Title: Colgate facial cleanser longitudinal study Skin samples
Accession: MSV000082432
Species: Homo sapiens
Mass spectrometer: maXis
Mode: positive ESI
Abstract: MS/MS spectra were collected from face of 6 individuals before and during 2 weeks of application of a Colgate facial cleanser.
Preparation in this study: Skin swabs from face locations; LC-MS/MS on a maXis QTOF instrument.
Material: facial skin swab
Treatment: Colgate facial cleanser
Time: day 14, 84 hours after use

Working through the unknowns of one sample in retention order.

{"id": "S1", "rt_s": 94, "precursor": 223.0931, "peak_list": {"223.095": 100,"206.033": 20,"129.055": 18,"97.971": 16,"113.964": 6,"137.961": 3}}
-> Tentative composition C10H16NaO4+. This scan alone may not settle the call.

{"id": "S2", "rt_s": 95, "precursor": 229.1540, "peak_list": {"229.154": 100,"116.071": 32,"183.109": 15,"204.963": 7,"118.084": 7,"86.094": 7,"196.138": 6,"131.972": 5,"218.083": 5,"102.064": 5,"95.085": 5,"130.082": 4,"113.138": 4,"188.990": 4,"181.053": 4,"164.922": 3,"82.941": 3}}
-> Ion formula C11H21N2O3+; adduct and structure open. This scan alone may not settle the call.

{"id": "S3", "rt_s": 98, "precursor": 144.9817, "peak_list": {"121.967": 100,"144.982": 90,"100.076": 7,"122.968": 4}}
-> Tentative composition C2H7ClO3P+. Some main peaks are unassigned, so the spectrum may be mixed.

{"id": "S4", "rt_s": 100, "precursor": 315.1229, "peak_list": {"149.058": [100, "C9H9O2+"],"150.061": 24,"219.167": 13,"239.001": 13,"195.059": 13,"293.035": 12,"261.045": 10,"271.142": 10,"255.115": 6,"253.247": 6,"299.868": 3}}
-> C18H19O5+; most likely C18H18O5 as [M+H]+. No structure assigned. This scan alone may not settle the call. Confidence 0.83.
Candidates for C18H18O5 [M+H]+, with the chance of each: Diethylene glycol dibenzoate, O=C(OCCOCCOC(=O)c1ccccc1)c1ccccc1 (0.24); other (0.76)

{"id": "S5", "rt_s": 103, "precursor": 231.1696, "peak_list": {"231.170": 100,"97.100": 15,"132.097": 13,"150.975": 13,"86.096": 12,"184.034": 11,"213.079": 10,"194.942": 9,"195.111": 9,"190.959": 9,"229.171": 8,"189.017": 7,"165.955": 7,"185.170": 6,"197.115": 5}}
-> Ion formula C11H23N2O3+; adduct and structure open. This scan alone may not settle the call.

{"id": "S6", "rt_s": 116, "precursor": 295.1280, "peak_list": {"295.127": [100, "C14H19N2O5+ precursor"],"166.085": [81, "C9H12NO2+"],"120.082": [28, "C8H10N+"],"278.097": 20,"136.076": [14, "C8H10NO+"],"293.194": 13,"259.116": 11,"232.099": 10,"106.057": 9,"121.069": 9,"167.086": 9,"129.081": 8,"203.077": 8,"273.146": 8,"111.081": [8, "C7H11O+"],"277.121": 8,"119.055": 7,"135.112": 7}}
-> [M+H]+ of C14H18N2O5; best candidate, uncertain: Glutamylphenylalanine, NC(CCC(=O)NC(Cc1ccccc1)C(=O)O)C(=O)O. Confidence 0.61.
Candidates for C14H18N2O5 [M+H]+, with the chance of each: Glutamylphenylalanine, NC(CCC(=O)NC(Cc1ccccc1)C(=O)O)C(=O)O (0.61); 4-amino-4-[(1-carboxy-2-phenylethyl)carbamoyl]butanoic acid, NC(CCC(=O)O)C(=O)NC(Cc1ccccc1)C(=O)O (0.04); other (0.35)

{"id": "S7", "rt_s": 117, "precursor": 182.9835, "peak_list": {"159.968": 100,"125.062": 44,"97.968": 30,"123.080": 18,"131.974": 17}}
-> Likely inorganic or metal-containing ion. Confidence 0.80.

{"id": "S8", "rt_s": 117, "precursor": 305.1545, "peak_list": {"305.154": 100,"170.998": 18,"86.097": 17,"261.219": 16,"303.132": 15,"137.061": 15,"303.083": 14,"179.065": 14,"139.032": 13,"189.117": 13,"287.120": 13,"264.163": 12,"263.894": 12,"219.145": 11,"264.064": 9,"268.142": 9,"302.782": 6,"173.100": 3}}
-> Low-mass fragments fit 137.061 C8H9O2+, 86.097 C5H12N+. Commonly read as 86.097 (leucine or isoleucine immonium), though other structures fit.

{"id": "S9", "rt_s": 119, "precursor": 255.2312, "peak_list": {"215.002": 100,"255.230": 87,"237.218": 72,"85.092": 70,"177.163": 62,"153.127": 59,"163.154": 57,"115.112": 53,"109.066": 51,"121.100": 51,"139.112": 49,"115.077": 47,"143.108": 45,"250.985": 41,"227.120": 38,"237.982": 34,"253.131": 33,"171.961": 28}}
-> Tentative composition C16H31O2+.

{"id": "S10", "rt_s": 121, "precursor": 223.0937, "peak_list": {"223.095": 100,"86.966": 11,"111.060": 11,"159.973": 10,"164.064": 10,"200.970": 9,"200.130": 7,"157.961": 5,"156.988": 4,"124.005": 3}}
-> Tentative composition C10H16NaO4+. This scan alone may not settle the call.

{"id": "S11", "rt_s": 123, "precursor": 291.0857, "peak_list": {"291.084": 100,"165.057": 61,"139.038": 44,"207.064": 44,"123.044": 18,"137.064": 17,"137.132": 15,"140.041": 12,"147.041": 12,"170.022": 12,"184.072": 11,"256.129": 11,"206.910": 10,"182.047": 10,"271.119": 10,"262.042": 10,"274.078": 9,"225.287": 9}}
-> C15H15O6+; most likely C15H14O6 as [M+H]+. No structure assigned.

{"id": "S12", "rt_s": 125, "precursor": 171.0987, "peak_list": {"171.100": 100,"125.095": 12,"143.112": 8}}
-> Ion formula C7H16NaO3+; adduct and structure open. This scan alone may not settle the call.

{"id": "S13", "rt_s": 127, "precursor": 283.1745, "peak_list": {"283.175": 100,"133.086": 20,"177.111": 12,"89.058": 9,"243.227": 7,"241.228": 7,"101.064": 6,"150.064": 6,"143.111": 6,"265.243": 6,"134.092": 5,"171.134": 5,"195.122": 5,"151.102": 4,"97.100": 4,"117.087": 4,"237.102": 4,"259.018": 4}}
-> [M+H]+ of C12H26O7; best candidate, uncertain: Hexaethylene glycol, OCCOCCOCCOCCOCCOCCO.

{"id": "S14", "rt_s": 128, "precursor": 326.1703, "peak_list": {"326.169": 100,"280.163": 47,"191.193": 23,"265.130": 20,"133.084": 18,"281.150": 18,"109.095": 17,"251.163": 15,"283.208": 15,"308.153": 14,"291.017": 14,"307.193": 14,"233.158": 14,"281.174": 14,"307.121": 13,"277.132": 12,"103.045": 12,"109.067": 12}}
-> Tentative composition C15H24N3O5+. This scan alone may not settle the call.

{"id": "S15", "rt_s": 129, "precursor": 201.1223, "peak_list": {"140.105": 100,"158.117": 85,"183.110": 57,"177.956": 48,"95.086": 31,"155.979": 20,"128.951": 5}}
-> Ion formula C9H17N2O3+; adduct and structure open. This scan alone may not settle the call.

{"id": "S16", "rt_s": 131, "precursor": 303.1222, "peak_list": {"137.060": [100, "C8H9O2+"],"205.095": 14,"183.067": 11,"280.894": 11,"224.121": 10,"173.129": 9,"181.060": 8,"301.146": 8,"258.172": 8,"86.098": 7,"152.066": 7,"201.084": 7,"241.090": 7,"243.163": 6,"143.103": 5,"239.096": 5,"189.042": 5,"241.139": 5}}
-> C17H19O5+; most likely C17H18O5 as [M+H]+. No structure assigned. This scan alone may not settle the call. Confidence 0.81.

{"id": "S17", "rt_s": 132, "precursor": 265.1528, "peak_list": {"265.154": [100, "C14H21N2O3+ precursor"],"166.087": [58, "C9H12NO2+ (loss of C5H9NO)"],"120.079": [16, "C8H10N+"],"249.112": 12,"172.068": 10,"135.085": 10,"252.059": 7,"167.078": 6,"253.129": 6,"249.151": 6,"223.098": 6,"98.069": 6,"183.102": [5, "C10H15O3+ (loss of C4H6N2)"],"165.054": [5, "C9H9O3+"],"117.073": 5,"240.996": 5,"116.065": 4,"246.026": 4}}
-> C14H21N2O3+; most likely C14H20N2O3 as [M+H]+. No structure assigned. This scan alone may not settle the call. Confidence 0.75.

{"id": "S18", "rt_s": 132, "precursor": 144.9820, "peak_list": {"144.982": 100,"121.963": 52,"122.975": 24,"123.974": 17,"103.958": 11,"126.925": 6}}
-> Tentative composition C5H2N2NaS+. This scan alone may not settle the call. Some main peaks are unassigned, so the spectrum may be mixed.

{"id": "S19", "rt_s": 136, "precursor": 317.1219, "peak_list": {"209.082": [100, "C11H13O4+"],"281.101": [68, "C14H17O6+ (loss of 2 H2O)"],"197.081": [56, "C10H13O4+"],"227.093": 53,"194.056": 42,"317.121": [38, "C14H21O8+ precursor"],"187.107": 33,"198.090": 28,"185.083": 22,"167.072": 20,"251.084": 19,"149.060": [18, "C9H9O2+"],"203.066": 18,"299.112": [15, "C14H19O7+ (loss of H2O)"],"282.103": 13,"263.091": [13, "C14H15O5+ (loss of 3 H2O)"],"179.047": 12,"182.055": 12}}
-> Tentative composition C14H21O8+. Possibly formed in the source. Confidence 0.83.

{"id": "S20", "rt_s": 137, "precursor": 349.1827, "peak_list": {"349.183": [100, "C14H30NaO8+ precursor"],"185.081": [11, "C9H13O4+"],"186.085": 4,"211.078": 2,"268.107": 2,"111.115": 1,"327.159": 1,"245.101": 1,"166.044": 1,"332.125": 1,"347.185": 1,"293.171": 1,"311.115": 1,"333.174": 1,"151.094": 1,"203.126": [1, "C10H19O4+"],"107.090": 1,"153.052": 1}}
-> [M+Na]+ of C14H30O8; best candidate, uncertain: heptaethylene glycol, OCCOCCOCCOCCOCCOCCOCCO. This ion alone may not settle the call. Confidence 0.55.

{"id": "S21", "rt_s": 139, "precursor": 344.2266, "peak_list": {"327.201": [100, "C14H31O8+ (loss of NH3)"],"344.228": [14, "C14H34NO8+ precursor"],"133.084": 13,"328.201": 11,"177.110": 10,"163.076": [5, "C10H11O2+"],"221.141": 5,"214.120": 4,"282.184": 3,"151.096": 3,"312.244": 2,"283.172": 2,"169.100": 2,"89.062": 2,"329.208": 2,"215.107": 2,"247.143": 2,"303.231": 2}}
-> [M+NH4]+ of C14H30O8; best candidate, uncertain: heptaethylene glycol, OCCOCCOCCOCCOCCOCCOCCO. This scan alone may not settle the call. Confidence 0.55.
Candidates for C14H30O8 [M+NH4]+, with the chance of each: heptaethylene glycol, OCCOCCOCCOCCOCCOCCOCCO (0.55); other (0.45)

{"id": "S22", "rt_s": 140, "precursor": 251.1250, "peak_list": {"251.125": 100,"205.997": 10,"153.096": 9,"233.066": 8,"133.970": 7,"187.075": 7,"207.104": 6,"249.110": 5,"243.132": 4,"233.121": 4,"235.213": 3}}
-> Ion formula C14H19O4+; adduct and structure open. Possibly formed in the source.

{"id": "S23", "rt_s": 141, "precursor": 358.2076, "peak_list": {"341.181": [100, "C15H25N4O5+ (loss of NH3)"],"358.210": [70, "C15H28N5O5+ precursor"],"103.039": [62, "C4H7O3+"],"207.125": 49,"133.087": [41, "C6H13O3+"],"177.108": 33,"323.169": [28, "C15H23N4O4+ (loss of H2O + NH3)"],"119.072": 27,"195.031": 23,"340.123": 22,"257.204": 21,"89.058": 20,"311.078": 19,"228.136": 18,"233.158": [17, "C9H21N4O3+"],"245.131": 17,"261.098": 17,"342.186": 17}}
-> Ion formula C15H28N5O5+; adduct and structure open. This scan alone may not settle the call. Confidence 0.93.

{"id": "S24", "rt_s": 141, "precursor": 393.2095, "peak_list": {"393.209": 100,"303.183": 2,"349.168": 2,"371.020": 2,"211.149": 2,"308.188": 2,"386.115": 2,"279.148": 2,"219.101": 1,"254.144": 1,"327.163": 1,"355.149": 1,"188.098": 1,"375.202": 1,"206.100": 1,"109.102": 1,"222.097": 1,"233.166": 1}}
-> Tentative composition C16H34NaO9+. This ion alone may not settle the call.

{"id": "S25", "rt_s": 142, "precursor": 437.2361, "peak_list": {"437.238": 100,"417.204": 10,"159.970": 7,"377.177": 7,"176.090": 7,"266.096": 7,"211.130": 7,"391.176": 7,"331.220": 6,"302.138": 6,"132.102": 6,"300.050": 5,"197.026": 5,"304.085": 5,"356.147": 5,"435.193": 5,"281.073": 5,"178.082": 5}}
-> Tentative composition C18H38NaO10+. This ion alone may not settle the call.
